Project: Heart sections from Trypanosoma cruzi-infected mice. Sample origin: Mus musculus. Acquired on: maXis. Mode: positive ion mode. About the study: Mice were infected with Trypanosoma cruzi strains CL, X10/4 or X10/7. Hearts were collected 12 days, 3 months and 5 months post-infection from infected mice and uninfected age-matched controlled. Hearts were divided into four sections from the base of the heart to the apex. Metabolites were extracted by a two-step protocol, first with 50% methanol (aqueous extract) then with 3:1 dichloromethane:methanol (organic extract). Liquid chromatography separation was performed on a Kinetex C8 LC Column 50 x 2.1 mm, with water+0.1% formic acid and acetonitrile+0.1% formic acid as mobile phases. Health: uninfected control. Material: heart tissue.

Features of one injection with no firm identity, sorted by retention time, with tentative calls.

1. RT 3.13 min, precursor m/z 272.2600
81.0700 7 C6H9+ (loss of C10H25NO2)
83.0875 7 C6H11+ (loss of C10H23NO2)
91.0549 6 C7H7+ (loss of C9H27NO2)
97.0990 9
98.1062 11
111.0815 20 C7H11O+ (loss of C9H23NO)
127.9850 9
136.9917 6
139.0043 9
171.1147 4
177.1253 5
184.0627 7
189.1474 9
213.1932 9
214.8828 5
220.0016 8
226.0112 6
226.2537 100 C15H32N+ (loss of CH2O2)
227.2646 11
239.0616 6
245.9885 4
272.2614 40 C16H34NO2+ (precursor)
Annotation: Tentative composition C16H34NO2+.

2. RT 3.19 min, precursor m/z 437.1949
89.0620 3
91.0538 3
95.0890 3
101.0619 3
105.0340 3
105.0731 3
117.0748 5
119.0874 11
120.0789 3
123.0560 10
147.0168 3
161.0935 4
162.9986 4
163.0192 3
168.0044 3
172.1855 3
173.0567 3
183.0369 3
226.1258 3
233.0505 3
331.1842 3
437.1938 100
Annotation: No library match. No formula scored well. Low-mass fragments fit 173.0567 C6H9N2O4+, 119.0874 C9H11+, 101.0619 C5H9O2+.

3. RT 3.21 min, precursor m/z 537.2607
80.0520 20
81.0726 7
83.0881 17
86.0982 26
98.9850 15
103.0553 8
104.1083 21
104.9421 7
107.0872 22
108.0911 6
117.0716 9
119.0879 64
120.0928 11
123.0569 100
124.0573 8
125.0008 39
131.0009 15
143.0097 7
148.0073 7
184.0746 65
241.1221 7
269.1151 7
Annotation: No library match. No formula scored well. Low-mass fragments fit 119.0879 C9H11+, 117.0716 C9H9+, 107.0872 C8H11+, 104.1083 C5H14NO+, 103.0553 C8H7+, 86.0982 C5H12N+. Commonly read as 104.1083 (choline), though other structures fit.
